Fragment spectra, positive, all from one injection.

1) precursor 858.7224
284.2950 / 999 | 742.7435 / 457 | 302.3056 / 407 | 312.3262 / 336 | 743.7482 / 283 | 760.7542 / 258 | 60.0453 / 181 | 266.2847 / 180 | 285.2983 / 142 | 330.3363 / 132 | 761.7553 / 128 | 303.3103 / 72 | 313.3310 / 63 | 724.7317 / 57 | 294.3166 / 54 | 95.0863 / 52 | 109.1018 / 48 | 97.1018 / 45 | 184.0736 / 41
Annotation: Low-mass fragments fit 95.0863 C7H11+, 60.0453 C2H6NO+. Retention time: 1132 s.

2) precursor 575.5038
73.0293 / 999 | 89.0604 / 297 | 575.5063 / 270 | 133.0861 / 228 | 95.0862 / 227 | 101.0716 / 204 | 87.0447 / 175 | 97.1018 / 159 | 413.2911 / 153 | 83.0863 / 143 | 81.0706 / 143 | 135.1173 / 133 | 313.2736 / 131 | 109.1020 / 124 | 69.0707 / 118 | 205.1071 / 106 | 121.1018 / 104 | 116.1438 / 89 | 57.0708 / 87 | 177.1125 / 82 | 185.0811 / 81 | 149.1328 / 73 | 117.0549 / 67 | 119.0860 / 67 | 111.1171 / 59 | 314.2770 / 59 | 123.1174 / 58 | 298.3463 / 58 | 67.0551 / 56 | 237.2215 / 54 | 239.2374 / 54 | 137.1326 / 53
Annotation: Ion formula probably C37H67O4+. Retention time: 1129 s.
Peak formulas, by exact mass: m/z 575.5063 C37H67O4+ precursor | m/z 313.2736 C19H37O3+ | m/z 239.2374 C16H31O+ | m/z 237.2215 C16H29O+ | m/z 185.0811 C9H13O4+ | m/z 149.1328 C11H17+ | m/z 137.1326 C10H17+ | m/z 135.1173 C10H15+ | m/z 123.1174 C9H15+ | m/z 121.1018 C9H13+ | m/z 119.0860 C9H11+ | m/z 117.0549 C5H9O3+ | m/z 111.1171 C8H15+ | m/z 109.1020 C8H13+ | m/z 97.1018 C7H13+ | m/z 95.0862 C7H11+ | m/z 87.0447 C4H7O2+ | m/z 83.0863 C6H11+ | m/z 81.0706 C6H9+ | m/z 73.0293 C3H5O2+ | m/z 69.0707 C5H9+ | m/z 67.0551 C5H7+ | m/z 57.0708 C4H9+

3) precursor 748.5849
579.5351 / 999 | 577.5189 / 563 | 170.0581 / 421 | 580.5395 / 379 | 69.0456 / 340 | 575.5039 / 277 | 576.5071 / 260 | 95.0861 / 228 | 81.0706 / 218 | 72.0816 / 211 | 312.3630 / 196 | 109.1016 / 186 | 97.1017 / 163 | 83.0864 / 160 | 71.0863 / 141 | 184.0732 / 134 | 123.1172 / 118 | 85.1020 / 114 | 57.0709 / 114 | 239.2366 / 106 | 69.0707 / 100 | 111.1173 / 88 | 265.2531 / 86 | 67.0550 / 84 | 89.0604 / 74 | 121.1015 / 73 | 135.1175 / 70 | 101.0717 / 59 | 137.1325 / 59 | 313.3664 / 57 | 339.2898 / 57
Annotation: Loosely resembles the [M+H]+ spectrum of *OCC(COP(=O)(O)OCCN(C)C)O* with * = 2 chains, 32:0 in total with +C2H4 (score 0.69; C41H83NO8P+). Low-mass fragments fit 135.1175 C10H15+, 123.1172 C9H15+, 121.1015 C9H13+, 111.1173 C8H15+, 109.1016 C8H13+, 101.0717 C4H9N2O+, 97.1017 C7H13+, 95.0861 C7H11+, 89.0604 C4H9O2+, 85.1020 C6H13+, 83.0864 C6H11+, 81.0706 C6H9+, 72.0816 C4H10N+, 71.0863 C5H11+, 69.0707 C5H9+, 69.0456 C3H5N2+, 67.0550 C5H7+, 57.0709 C4H9+. Retention time: 1137 s.

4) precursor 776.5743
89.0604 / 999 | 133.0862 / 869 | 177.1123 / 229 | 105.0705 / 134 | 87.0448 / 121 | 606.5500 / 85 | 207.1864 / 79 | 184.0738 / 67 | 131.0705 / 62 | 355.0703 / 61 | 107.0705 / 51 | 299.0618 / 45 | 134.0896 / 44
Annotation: Ion formula probably C38H82NO14+. Likely class: Organooxygen compounds. Retention time: 1127 s.
Chance of each structure for C38H78O14 [M+NH4]+: CCCCCCCCCCCCOCCOCCOCCOCCOCCOCCOCCOCCOCCOCCOCCOCCOCCO, p=0.42 | other, p=0.58
Peak formulas, by exact mass: m/z 299.0618 C9H15O11+ | m/z 177.1123 C8H17O4+ | m/z 133.0862 C6H13O3+ | m/z 131.0705 C6H11O3+ | m/z 107.0705 C4H11O3+ | m/z 105.0705 C8H9+ | m/z 89.0604 C4H9O2+ | m/z 87.0448 C4H7O2+

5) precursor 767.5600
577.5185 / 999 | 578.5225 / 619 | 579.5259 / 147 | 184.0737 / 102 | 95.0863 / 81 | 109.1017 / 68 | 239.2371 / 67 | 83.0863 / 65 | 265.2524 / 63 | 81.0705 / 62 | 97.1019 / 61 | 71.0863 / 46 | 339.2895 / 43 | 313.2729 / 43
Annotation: Low-mass fragments fit 109.1017 C8H13+, 97.1019 C7H13+, 95.0863 C7H11+, 83.0863 C6H11+, 81.0705 C6H9+. Retention time: 1128 s.

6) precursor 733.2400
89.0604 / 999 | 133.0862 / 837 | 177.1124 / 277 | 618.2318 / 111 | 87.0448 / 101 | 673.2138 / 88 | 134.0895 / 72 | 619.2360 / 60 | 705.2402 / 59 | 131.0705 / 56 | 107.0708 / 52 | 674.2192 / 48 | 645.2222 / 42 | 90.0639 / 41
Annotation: Low-mass fragments fit 107.0708 C4H11O3+, 89.0604 C4H9O2+, 87.0448 C4H7O2+. Retention time: 1130 s.

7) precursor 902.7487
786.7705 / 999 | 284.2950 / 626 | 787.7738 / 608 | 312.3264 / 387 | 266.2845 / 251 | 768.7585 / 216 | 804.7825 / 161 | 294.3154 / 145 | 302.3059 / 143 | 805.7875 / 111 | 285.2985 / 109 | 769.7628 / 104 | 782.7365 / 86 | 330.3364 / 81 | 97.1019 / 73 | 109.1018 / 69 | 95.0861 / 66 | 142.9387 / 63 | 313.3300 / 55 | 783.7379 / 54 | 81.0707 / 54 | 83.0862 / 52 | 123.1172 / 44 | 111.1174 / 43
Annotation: Low-mass fragments fit 109.1018 C8H13+, 97.1019 C7H13+, 95.0861 C7H11+, 83.0862 C6H11+, 81.0707 C6H9+. Retention time: 1136 s.

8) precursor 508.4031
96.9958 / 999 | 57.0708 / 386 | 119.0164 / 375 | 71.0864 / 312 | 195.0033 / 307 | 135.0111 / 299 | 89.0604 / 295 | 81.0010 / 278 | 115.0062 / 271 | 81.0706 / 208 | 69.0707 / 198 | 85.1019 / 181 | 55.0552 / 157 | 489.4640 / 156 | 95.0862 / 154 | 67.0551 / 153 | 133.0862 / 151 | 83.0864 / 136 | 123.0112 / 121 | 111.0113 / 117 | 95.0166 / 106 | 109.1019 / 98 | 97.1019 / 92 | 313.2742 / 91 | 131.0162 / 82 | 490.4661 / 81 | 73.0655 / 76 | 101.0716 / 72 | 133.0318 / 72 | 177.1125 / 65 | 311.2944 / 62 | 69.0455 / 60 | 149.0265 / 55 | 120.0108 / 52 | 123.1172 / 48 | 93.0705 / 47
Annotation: Low-mass fragments fit 109.1019 C8H13+, 101.0716 C4H9N2O+, 97.1019 C7H13+, 95.0862 C7H11+, 89.0604 C4H9O2+, 85.1019 C6H13+, 83.0864 C6H11+, 81.0706 C6H9+, 71.0864 C5H11+, 69.0707 C5H9+, 69.0455 C3H5N2+, 67.0551 C5H7+, 57.0708 C4H9+, 55.0552 C4H7+. Retention time: 1130 s.

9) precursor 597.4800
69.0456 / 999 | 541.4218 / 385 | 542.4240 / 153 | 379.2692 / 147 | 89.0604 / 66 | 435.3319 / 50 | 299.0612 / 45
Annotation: Precursor loses C4H8 to 541.4218. Low-mass fragments fit 89.0604 C4H9O2+, 69.0456 C3H5N2+. Retention time: 1135 s.

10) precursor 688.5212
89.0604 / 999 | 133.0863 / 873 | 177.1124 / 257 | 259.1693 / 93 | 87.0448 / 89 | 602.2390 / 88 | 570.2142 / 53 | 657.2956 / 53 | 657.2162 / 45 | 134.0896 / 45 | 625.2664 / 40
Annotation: Ion C34H74NO12+, likely [M+NH4]+ of C34H70O12; structure open. Likely class: Organooxygen compounds. Retention time: 1126 s.
Chance of each structure for C34H70O12 [M+NH4]+: CCCCCCCCCCCCOCCOCCOCCOCCOCCOCCOCCOCCOCCOCCOCCO, p=0.36 | CCCCCCCCCCC(C)OCCOCCOCCOCCOCCOCCOCCOCCOCCOCCOCCO (in silico), p=0.04 | other, p=0.60
Peak formulas, by exact mass: m/z 259.1693 C17H23O2+ | m/z 177.1124 C8H17O4+ | m/z 133.0863 C6H13O3+ | m/z 89.0604 C4H9O2+ | m/z 87.0448 C4H7O2+

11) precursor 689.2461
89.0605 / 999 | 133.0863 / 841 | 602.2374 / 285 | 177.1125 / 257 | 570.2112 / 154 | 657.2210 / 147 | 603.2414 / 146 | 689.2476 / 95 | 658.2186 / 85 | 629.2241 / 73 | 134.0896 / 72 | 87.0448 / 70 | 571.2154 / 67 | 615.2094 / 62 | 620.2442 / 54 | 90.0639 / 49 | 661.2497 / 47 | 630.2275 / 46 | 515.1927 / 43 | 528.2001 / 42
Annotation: Precursor loses CH4O to 657.2210. Low-mass fragments fit 89.0605 C4H9O2+, 87.0448 C4H7O2+. Retention time: 1133 s.

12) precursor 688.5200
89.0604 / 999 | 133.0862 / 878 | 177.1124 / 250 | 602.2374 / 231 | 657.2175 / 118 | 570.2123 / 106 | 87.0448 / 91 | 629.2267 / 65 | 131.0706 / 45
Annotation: Ion C34H74NO12+, likely [M+NH4]+ of C34H70O12; structure open. Likely class: Organooxygen compounds. Retention time: 1134 s.
Chance of each structure for C34H70O12 [M+NH4]+: CCCCCCCCCCCCOCCOCCOCCOCCOCCOCCOCCOCCOCCOCCOCCO, p=0.36 | CCCCCCCCCCC(C)OCCOCCOCCOCCOCCOCCOCCOCCOCCOCCOCCO (in silico), p=0.04 | other, p=0.60
Peak formulas, by exact mass: m/z 177.1124 C8H17O4+ | m/z 133.0862 C6H13O3+ | m/z 131.0706 C6H11O3+ | m/z 89.0604 C4H9O2+ | m/z 87.0448 C4H7O2+

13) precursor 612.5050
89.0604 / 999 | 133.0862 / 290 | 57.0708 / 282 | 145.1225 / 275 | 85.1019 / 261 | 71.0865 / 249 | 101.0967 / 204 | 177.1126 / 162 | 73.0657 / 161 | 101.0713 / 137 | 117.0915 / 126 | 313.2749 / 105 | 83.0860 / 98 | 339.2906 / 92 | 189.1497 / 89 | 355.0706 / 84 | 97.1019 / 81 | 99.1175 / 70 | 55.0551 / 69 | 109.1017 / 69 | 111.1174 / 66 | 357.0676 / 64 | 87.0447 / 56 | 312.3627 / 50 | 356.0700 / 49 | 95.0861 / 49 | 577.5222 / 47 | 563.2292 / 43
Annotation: [M+NH4]+ of C32H66O9; a weak lead is CCCCCCCCCCCCOCCOCCOCCOCCOCCOCCOCCOCCOCCCC or something close to it. Likely class: Organooxygen compounds. Retention time: 1130 s.
Chance of each structure for C32H66O9 [M+NH4]+: CCCCCCCCCCCCOCCOCCOCCOCCOCCOCCOCCOCCOCCCC, p=0.64 | CCCCCCCCCCCCCCCCOCCOCCOCCOCCOCCOCCOCCOCCO, p=0.04 | other, p=0.32
Peak formulas, by exact mass: m/z 313.2749 C19H37O3+ | m/z 312.3627 C21H46N+ | m/z 189.1497 C10H21O3+ | m/z 145.1225 C8H17O2+ | m/z 117.0915 C6H13O2+ | m/z 111.1174 C8H15+ | m/z 109.1017 C8H13+ | m/z 101.0967 C6H13O+ | m/z 99.1175 C7H15+ | m/z 97.1019 C7H13+ | m/z 95.0861 C7H11+ | m/z 87.0447 C4H7O2+ | m/z 85.1019 C6H13+ | m/z 83.0860 C6H11+ | m/z 73.0657 C4H9O+ | m/z 71.0865 C5H11+ | m/z 57.0708 C4H9+ | m/z 55.0551 C4H7+

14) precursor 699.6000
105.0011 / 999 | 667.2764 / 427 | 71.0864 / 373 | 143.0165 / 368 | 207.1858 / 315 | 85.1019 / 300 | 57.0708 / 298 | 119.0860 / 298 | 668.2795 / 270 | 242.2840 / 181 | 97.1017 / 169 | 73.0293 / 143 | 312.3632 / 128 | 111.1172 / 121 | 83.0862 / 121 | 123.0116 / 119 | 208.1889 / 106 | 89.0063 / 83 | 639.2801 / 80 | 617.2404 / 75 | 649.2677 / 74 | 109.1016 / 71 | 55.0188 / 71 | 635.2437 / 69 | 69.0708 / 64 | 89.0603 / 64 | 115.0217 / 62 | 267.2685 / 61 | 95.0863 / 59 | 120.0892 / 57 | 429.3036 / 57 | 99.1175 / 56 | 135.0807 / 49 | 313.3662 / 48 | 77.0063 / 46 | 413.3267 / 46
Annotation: Low-mass fragments fit 119.0860 C9H11+, 111.1172 C8H15+, 109.1016 C8H13+, 99.1175 C7H15+, 97.1017 C7H13+, 95.0863 C7H11+, 89.0603 C4H9O2+, 85.1019 C6H13+, 83.0862 C6H11+, 73.0293 C3H5O2+, 71.0864 C5H11+, 69.0708 C5H9+, 57.0708 C4H9+, 55.0188 C3H3O+. Retention time: 1137 s.

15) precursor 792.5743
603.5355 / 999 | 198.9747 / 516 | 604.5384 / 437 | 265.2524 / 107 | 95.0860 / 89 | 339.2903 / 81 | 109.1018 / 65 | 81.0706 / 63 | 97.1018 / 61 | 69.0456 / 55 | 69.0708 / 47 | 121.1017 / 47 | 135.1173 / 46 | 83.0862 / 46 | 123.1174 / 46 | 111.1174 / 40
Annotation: Ion formula probably C42H83NO10P+. Likely class: Glycerophospholipids. Retention time: 1130 s.
Peak formulas, by exact mass: m/z 603.5355 C39H71O4+ (C3H12NO6P lost) | m/z 339.2903 C21H39O3+ | m/z 265.2524 C18H33O+ | m/z 135.1173 C10H15+ | m/z 123.1174 C9H15+ | m/z 121.1017 C9H13+ | m/z 111.1174 C8H15+ | m/z 109.1018 C8H13+ | m/z 97.1018 C7H13+ | m/z 95.0860 C7H11+ | m/z 83.0862 C6H11+ | m/z 81.0706 C6H9+ | m/z 69.0708 C5H9+

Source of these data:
Organism or sample type: Nostoc punctiforme
Instrument: Q Exactive
Preparation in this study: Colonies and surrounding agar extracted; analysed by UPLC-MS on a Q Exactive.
Sample metadata: extract: colony and surrounding agar; genotype: pks2 knockout; strain: ATCC 29133 (PCC 73102)
Dataset: Nostoc punctiforme ATCC 29133
Repository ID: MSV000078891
